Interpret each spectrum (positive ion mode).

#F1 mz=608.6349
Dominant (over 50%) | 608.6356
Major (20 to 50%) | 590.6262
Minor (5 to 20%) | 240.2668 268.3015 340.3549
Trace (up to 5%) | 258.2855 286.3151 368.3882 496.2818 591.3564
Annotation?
Precursor loses H2O to 590.6262. Tentative formulas, best first: C40H82NO2+ (score 0.91, explains 41%). Top candidate: [M+H]+ of C40H81NO2. Assuming C40H82NO2+: main product ions: 590.6262 C40H80NO+, 368.3882 C24H50NO+, 268.3015 C18H38N+. Elutes at 9.0 min.

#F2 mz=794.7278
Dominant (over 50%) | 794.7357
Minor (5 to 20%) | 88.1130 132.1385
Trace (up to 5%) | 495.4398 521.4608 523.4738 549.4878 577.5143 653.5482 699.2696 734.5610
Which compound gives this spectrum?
By mass alone: 132.1385 C7H18NO+, 88.1130 C5H14N+. Elutes at 9.2 min.

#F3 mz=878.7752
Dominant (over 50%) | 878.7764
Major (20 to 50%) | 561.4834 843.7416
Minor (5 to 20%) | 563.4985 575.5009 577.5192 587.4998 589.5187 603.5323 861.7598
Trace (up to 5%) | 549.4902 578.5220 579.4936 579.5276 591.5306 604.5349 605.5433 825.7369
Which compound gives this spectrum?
Best ion formula, uncertain: C54H104NO7+. Elutes at 9.2 min.
Assigned peaks: m/z 549.4902 C35H65O4+; m/z 575.5009 C37H67O4+; m/z 577.5192 C37H69O4+; m/z 589.5187 C38H69O4+; m/z 603.5323 C39H71O4+; m/z 825.7369 C54H97O5+; m/z 843.7416 C54H99O6+; m/z 861.7598 C54H101O7+; m/z 878.7764 precursor

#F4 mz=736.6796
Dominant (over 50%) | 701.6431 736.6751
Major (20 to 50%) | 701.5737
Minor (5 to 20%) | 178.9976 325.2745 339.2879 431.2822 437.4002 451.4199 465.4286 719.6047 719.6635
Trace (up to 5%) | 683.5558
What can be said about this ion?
Precursor loses H2O + NH3 to 701.6431. Tentative formulas, best first: C46H90NO5+ (score 0.54, explains 47%). Top candidate: [M+NH4]+ of C46H86O5. Assuming C46H90NO5+: peaks explained: 701.6431 C46H85O4+, 465.4286 C30H57O3+, 437.4002 C28H53O3+, 339.2879 C21H39O3+, 325.2745 C20H37O3+. Elutes at 9.5 min.

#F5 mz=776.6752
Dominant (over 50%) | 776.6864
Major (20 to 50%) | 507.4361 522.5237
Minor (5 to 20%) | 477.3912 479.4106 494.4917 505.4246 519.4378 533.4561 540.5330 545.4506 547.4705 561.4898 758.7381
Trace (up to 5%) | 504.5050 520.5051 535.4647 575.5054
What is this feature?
Ion formula C48H90NO6+; adduct and structure open. Likely class: Glycerolipids. This scan alone may not settle the call. Elutes at 9.5 min.
Assigned peaks: m/z 479.4106 C30H55O4+; m/z 494.4917 C32H64NO2+; m/z 505.4246 C32H57O4+; m/z 522.5237 C34H68NO2+; m/z 533.4561 C34H61O4+; m/z 540.5330 C34H70NO3+; m/z 547.4705 C35H63O4+; m/z 561.4898 C36H65O4+; m/z 575.5054 C37H67O4+; m/z 776.6864 precursor

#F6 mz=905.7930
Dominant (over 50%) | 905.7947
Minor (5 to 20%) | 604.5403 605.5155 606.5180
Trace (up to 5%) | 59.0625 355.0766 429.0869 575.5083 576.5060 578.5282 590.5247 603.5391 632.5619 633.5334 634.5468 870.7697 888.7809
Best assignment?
Best ion formula, uncertain: C55H105N2O7+. Another ion of the same compound would help confirm this. Elutes at 9.5 min.
Assigned peaks: m/z 603.5391 C39H71O4+; m/z 605.5155 C38H69O5+; m/z 632.5619 C40H74NO4+; m/z 905.7947 precursor

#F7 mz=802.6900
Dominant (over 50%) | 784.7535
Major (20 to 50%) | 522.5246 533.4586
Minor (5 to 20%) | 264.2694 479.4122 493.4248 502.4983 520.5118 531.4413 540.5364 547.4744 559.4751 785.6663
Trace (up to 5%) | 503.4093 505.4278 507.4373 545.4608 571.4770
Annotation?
Ion formula C50H92NO6+; adduct and structure open. Likely class: Glycerolipids. Elutes at 9.6 min.
Assigned peaks: m/z 264.2694 C18H34N+; m/z 479.4122 C30H55O4+; m/z 493.4248 C31H57O4+; m/z 502.4983 C34H64NO+; m/z 503.4093 C32H55O4+; m/z 505.4278 C32H57O4+; m/z 520.5118 C34H66NO2+; m/z 522.5246 C34H68NO2+; m/z 531.4413 C34H59O4+; m/z 533.4586 C34H61O4+; m/z 540.5364 C34H70NO3+; m/z 547.4744 C35H63O4+; m/z 559.4751 C36H63O4+; m/z 785.6663 C50H89O6+

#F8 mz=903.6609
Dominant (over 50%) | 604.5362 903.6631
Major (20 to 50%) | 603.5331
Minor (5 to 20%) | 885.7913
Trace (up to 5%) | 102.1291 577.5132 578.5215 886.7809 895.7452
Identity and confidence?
C59H92KO4+; most likely C59H92O4 as [M+K]+. No structure assigned. Another ion of the same compound would help confirm this. Elutes at 9.6 min.
Assigned peaks: m/z 577.5132 C39H70K+; m/z 603.5331 C39H71O4+; m/z 604.5362 C41H73K+•; m/z 903.6631 precursor

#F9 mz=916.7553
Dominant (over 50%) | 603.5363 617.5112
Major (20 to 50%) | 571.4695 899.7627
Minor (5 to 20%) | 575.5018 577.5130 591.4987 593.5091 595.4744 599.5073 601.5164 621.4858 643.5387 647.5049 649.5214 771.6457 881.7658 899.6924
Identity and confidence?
Best ion formula, uncertain: C54H103NNaO8+. Another ion of the same compound would help confirm this. Elutes at 9.8 min.
Assigned peaks: m/z 571.4695 C35H64NaO4+; m/z 593.5091 C35H70NaO5+; m/z 771.6457 C47H88NaO6+

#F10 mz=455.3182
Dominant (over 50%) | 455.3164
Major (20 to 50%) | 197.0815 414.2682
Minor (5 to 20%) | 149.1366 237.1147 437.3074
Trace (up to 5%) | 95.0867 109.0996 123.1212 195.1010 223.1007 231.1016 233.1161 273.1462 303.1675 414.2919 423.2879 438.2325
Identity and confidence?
Precursor loses H2O to 437.3074. Elutes at 10.0 min.

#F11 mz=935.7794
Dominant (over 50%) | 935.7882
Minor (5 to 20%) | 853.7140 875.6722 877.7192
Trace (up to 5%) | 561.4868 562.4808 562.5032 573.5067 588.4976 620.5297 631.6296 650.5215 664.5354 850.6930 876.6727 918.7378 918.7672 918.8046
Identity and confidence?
Best ion formula, uncertain: C59H103N2O6+. Another ion of the same compound would help confirm this. Elutes at 10.1 min.
Assigned peaks: m/z 562.4808 C35H64NO4+; m/z 562.5032 C32H68NO6+; m/z 588.4976 C37H66NO4+; m/z 620.5297 C41H68N2O2+•; m/z 650.5215 C38H70N2O6+•; m/z 664.5354 C39H72N2O6+•; m/z 850.6930 C54H92NO6+; m/z 853.7140 C57H93N2O3+; m/z 877.7192 C56H95NO6+•; m/z 935.7882 precursor

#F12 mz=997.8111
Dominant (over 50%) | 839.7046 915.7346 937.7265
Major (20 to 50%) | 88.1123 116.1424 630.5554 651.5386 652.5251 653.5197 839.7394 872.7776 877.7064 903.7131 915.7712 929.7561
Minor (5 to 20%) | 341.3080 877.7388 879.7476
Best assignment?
Best ion formula, uncertain: C65H106NO6+. The selected precursor is its M+1 isotope peak. Elutes at 10.3 min.

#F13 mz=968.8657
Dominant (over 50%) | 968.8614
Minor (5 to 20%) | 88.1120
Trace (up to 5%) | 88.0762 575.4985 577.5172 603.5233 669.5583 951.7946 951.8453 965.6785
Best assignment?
By mass alone: 88.1120 C5H14N+, 88.0762 C4H10NO+. Elutes at 10.3 min.

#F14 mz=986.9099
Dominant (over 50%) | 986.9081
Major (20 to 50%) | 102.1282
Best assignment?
Best ion formula, uncertain: C63H120NO6+. Likely class: Glycerolipids. Elutes at 10.6 min.

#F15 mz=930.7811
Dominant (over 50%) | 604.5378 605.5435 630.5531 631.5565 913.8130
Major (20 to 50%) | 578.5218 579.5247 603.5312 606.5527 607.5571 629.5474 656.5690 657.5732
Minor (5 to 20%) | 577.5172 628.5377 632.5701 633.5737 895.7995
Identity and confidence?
Best ion formula, uncertain: C57H104NO8+. This spectrum alone may not be enough to confirm it. Elutes at 10.7 min.

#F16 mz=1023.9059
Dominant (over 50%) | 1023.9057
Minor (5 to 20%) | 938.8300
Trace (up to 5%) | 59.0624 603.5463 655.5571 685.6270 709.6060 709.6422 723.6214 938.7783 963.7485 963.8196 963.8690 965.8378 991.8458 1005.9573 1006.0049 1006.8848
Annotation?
Best ion formula, uncertain: C65H119N2O6+. Another ion of the same compound would help confirm this. Elutes at 11.0 min.
Assigned peaks: m/z 603.5463 C38H71N2O3+; m/z 685.6270 C44H81N2O3+; m/z 709.6060 C42H81N2O6+; m/z 709.6422 C43H85N2O5+; m/z 723.6214 C43H83N2O6+; m/z 938.8300 C64H108NO3+; m/z 963.8690 C64H115O5+; m/z 965.8378 C62H111NO6+•; m/z 1006.8848 C65H116NO6+; m/z 1023.9057 precursor

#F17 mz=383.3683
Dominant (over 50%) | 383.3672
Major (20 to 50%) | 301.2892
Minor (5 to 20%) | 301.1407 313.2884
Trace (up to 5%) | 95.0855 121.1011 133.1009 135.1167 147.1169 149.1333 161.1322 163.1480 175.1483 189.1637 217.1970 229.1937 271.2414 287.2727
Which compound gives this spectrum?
Ion formula C28H47+; adduct and structure open. This scan alone may not settle the call. Elutes at 11.1 min.
Assigned peaks: m/z 95.0855 C7H11+; m/z 121.1011 C9H13+; m/z 133.1009 C10H13+; m/z 135.1167 C10H15+; m/z 147.1169 C11H15+; m/z 149.1333 C11H17+; m/z 161.1322 C12H17+; m/z 163.1480 C12H19+; m/z 175.1483 C13H19+; m/z 189.1637 C14H21+; m/z 271.2414 C20H31+; m/z 287.2727 C21H35+; m/z 301.2892 C22H37+; m/z 313.2884 C23H37+; m/z 383.3672 precursor

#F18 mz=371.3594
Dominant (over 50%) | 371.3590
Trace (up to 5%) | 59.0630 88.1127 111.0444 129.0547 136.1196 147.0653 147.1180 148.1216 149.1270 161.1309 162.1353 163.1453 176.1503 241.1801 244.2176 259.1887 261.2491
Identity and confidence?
By mass alone: 147.1180 C11H15+, 111.0444 C6H7O2+, 88.1127 C5H14N+. Elutes at 12.0 min.

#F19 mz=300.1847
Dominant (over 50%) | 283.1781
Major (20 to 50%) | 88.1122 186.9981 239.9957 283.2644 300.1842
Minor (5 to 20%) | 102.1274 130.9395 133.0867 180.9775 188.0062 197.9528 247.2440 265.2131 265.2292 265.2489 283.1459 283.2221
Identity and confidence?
By mass alone: 102.1274 C6H16N+, 88.1122 C5H14N+. Elutes at 12.5 min.

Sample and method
Sample origin: Homo sapiens
Material: HuH-7_Lok liver cell line cells
Strain: HuH-7_Lok
Treatment: BSA-oleate
Genotype: TM6SF2 knockdown (shRNA)
Dose: 200 µM oleate for 24 h
Medium: delipidated serum DMEM
Study: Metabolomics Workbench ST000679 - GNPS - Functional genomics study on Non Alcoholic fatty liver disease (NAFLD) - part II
Keywords: Metabolomics Workbench, ST000679, MS analysis
MassIVE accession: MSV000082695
